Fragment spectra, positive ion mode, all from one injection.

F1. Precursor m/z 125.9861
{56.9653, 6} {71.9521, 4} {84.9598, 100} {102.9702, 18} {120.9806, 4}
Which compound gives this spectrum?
Probably not a sample metabolite as such: calcium adduct ion, CaC3H4NO2+. Eluted at 3.9 min.

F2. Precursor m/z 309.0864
{206.0835, 5} {263.0812, 100} [C16H11N2O2+] {264.0848, 11} {281.0917, 38} [C16H13N2O3+] {282.0947, 3} {309.0865, 90} [C17H13N2O4+ precursor]
Annotation?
[M+H]+ of C17H12N2O4, probably Flazin, O=C(O)c1cc2c([nH]c3ccccc32)c(-c2ccc(CO)o2)n1. Eluted at 3.8 min.
Candidates for C17H12N2O4 [M+H]+, with the chance of each: Flazin, O=C(O)c1cc2c([nH]c3ccccc32)c(-c2ccc(CO)o2)n1, p=75%; none of these, p=25%

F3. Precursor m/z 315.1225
{105.0699, 5} [C8H9+] {107.0491, 14} [C7H7O+] {123.0441, 11} [C7H7O2+] {133.0647, 100} [C9H9O+] {134.0683, 7} {145.0648, 3} {149.0598, 14} [C9H9O2+] {165.0547, 8} [C9H9O3+] {279.1012, 12} [C18H15O3+] {297.1105, 21} {315.1236, 6} [C18H19O5+ precursor]
Annotation?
[M+H]+ of C18H18O5; a weak lead is 6-Hydroxyenterolactone, O=C1OCC(Cc2cccc(O)c2)C1Cc1cc(O)ccc1O or something close to it. Class: Furanoid lignans. Eluted at 3.6 min.
Candidates for C18H18O5 [M+H]+, with the chance of each: 5-Hydroxyenterolactone, O=C1OCC(Cc2cccc(O)c2)C1Cc1cc(O)cc(O)c1, p=26%; 4'-Hydroxyenterolactone, O=C1OCC(Cc2ccc(O)c(O)c2)C1Cc1cccc(O)c1, p=10%; 4-Hydroxyenterolactone, O=C1OCC(Cc2cccc(O)c2)C1Cc1ccc(O)c(O)c1, p=8%; 6'-Hydroxyenterolactone, O=C1OCC(Cc2cc(O)ccc2O)C1Cc1cccc(O)c1, p=4%; 6-Hydroxyenterolactone, O=C1OCC(Cc2cccc(O)c2)C1Cc1cc(O)ccc1O, p=4%; none of these, p=48%

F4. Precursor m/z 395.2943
{62.0391, 6} {67.0548, 7} [C5H7+] {81.0702, 10} [C6H9+] {93.0701, 9} [C7H9+] {119.0865, 7} [C9H11+] {159.1167, 8} [C12H15+] {161.9387, 7} {171.1175, 8} [C13H15+] {195.1157, 7} {209.1324, 8} [C16H17+] {251.1778, 11} {377.2848, 14} [C27H37O+] {395.2947, 100} [C27H39O2+ precursor]
Which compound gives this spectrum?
Tentative composition C27H39O2+. Eluted at 3.8 min.
Candidates for C27H38O2 [M+H]+, with the chance of each: CC12CCC(O)CC1=CCC1C2CCC2(C)C1CC1C3CCCCC3=CC(=O)C12, p=29%; CC(C)CC#CC1=CC2CCC3C4CCC5CC(O)CCC5(C)C4CCC23C1=O, p=8%; CC(=O)C1CCC2C3CCC4CC(O)(c5ccccc5)CCC4(C)C3CCC12C, p=5%; none of these, p=58%

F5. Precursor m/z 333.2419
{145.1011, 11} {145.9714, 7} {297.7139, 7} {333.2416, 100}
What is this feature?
Tentative composition C21H33O3+. Eluted at 3.9 min.

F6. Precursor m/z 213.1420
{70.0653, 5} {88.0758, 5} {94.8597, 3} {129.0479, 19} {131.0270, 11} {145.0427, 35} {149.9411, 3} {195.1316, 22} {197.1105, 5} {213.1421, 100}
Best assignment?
Likely inorganic or metal-containing ion. A better scan would help confirm this. Eluted at 3.6 min.

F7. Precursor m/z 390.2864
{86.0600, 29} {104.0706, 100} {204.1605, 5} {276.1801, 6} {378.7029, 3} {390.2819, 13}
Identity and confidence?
Fragments with one fitting formula: 104.0706 C4H10NO2+, 86.0600 C4H8NO+. Candidate ion formulas, none certain: C20H40NO6+ 0.08. Eluted at 3.9 min.

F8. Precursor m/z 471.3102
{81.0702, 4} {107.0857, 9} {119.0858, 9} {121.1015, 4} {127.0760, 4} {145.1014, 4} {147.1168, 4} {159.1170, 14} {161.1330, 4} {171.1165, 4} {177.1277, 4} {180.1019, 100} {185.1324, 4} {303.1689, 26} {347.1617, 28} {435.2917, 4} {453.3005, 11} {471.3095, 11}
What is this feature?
Tentative composition C29H43O5+. Another ion of the same compound would help confirm this. Some main peaks are unassigned, so the spectrum may be mixed. Eluted at 3.8 min.

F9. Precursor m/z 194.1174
{58.0655, 20} [C3H8N+] {71.9521, 36} {107.0489, 3} [C7H7O+] {111.9679, 8} {112.9783, 12} {129.9786, 3} {130.9890, 13} {135.0439, 68} [C8H7O2+] {136.0471, 5} {137.0961, 6} [C9H13O+] {194.1174, 100} [C11H16NO2+ precursor]
Best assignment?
Likely formula C11H16NO2 ([M]+, ion C11H16NO2+). Eluted at 3.9 min.
Candidates for C11H16NO2 [M]+, with the chance of each: (4-carboxyphenyl)methyl-trimethylazanium, C[N+](C)(C)Cc1ccc(C(=O)O)cc1, p=48%; (3-carboxyphenyl)methyl-trimethylazanium, C[N+](C)(C)Cc1cccc(C(=O)O)c1, p=3%; none of these, p=49%

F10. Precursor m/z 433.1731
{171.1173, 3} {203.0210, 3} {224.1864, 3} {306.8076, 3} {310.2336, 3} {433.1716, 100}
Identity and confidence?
Tentative composition C23H26N2NaO5+. Eluted at 3.7 min.

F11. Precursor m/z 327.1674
{147.0653, 5} {202.0837, 62} [C10H13NNaO2+] {203.0873, 2} {327.1675, 100} [C17H24N2NaO3+ precursor]
What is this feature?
Likely formula C17H24N2O3 ([M+Na]+, ion C17H24N2NaO3+). A better scan would help confirm this. Eluted at 3.9 min.

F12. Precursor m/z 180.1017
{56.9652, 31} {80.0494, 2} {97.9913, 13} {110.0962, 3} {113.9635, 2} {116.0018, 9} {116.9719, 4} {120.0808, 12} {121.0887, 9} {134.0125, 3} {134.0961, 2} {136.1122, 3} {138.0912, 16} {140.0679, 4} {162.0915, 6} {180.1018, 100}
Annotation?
The ion is C10H14NO2+. Eluted at 3.6 min.

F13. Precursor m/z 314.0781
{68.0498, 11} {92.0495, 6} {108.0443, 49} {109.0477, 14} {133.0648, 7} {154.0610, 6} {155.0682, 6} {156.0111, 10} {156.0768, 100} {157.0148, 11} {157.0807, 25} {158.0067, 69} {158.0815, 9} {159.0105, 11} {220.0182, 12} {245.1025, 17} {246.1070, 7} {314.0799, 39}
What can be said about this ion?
Fragments with one fitting formula: 156.0768 C6H10N3O2+, 108.0443 C6H6NO+, 92.0495 C6H6N+, 68.0498 C4H6N+. Eluted at 3.6 min.

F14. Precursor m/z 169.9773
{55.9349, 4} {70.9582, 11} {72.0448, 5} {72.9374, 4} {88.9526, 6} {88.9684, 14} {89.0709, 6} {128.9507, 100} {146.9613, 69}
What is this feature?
Likely inorganic or metal-containing ion. Eluted at 3.8 min.

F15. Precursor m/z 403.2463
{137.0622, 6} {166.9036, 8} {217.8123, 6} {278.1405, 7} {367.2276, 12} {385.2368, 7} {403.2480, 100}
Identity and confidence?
The ion is C24H35O5+. A better scan would help confirm this. Eluted at 4.0 min.

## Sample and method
Organism: Rattus
Mass spectrometer: Q Exactive
Preparation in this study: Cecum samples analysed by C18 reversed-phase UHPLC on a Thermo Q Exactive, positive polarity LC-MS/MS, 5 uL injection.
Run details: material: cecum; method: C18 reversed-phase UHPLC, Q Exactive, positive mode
Project: SEED - Rat Cecum
Tags: SEED, CMI, rat, cecum
